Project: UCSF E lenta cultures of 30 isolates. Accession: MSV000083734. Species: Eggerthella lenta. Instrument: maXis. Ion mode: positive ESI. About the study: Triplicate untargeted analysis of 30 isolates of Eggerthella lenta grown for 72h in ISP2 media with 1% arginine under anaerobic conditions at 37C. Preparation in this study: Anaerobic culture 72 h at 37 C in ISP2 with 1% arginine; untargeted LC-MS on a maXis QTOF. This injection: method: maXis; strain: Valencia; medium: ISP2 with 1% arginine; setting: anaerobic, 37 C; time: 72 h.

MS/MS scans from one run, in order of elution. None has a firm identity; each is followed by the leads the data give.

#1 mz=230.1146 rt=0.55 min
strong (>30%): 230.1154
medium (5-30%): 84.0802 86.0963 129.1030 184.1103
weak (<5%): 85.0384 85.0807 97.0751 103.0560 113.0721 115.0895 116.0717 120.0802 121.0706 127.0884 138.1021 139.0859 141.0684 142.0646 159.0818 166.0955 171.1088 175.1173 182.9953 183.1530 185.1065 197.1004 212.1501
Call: Tentative composition C9H16N3O4+. The call may need more than this one scan.

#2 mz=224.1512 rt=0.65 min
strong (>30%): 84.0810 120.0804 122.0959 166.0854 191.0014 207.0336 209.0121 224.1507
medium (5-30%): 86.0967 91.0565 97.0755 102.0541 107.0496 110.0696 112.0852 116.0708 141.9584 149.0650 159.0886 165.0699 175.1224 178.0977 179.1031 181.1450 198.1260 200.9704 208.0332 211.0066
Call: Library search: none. Formula: undetermined. Losses from the precursor: HNCO to 181.1450. Fragments with one fitting formula: 97.0755 C5H9N2+, 86.0967 C5H12N+.

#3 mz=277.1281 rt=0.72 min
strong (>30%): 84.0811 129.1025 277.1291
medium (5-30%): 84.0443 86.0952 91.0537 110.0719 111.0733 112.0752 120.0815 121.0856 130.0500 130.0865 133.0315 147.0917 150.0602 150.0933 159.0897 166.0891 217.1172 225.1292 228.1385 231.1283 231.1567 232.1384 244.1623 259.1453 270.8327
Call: Tentative composition C11H18N4NaO3+. This ion alone may not settle the call.
Peak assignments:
  277.1291: precursor
  159.0897: C8H12N2Na+ (loss of C3H6N2O3)
  147.0917: C9H11N2+ (loss of C2H7N2NaO3)
  130.0865: C6H12NO2+ (loss of C5H6N3NaO)
  130.0500: C5H8NO3+ (loss of C6H10N3Na)
  129.1025: C6H13N2O+ (loss of C5H5N2NaO2)
  120.0815: C8H10N+ (loss of C3H8N3NaO3)
  112.0752: C6H10NO+ (loss of C5H8N3NaO2)
  110.0719: C5H8N3+ (loss of C6H10NNaO3)
  91.0537: C7H7+ (loss of C4H11N4NaO3)
  84.0811: C5H10N+ (loss of C6H8N3NaO3)
  84.0443: C4H6NO+ (loss of C7H12N3NaO2)
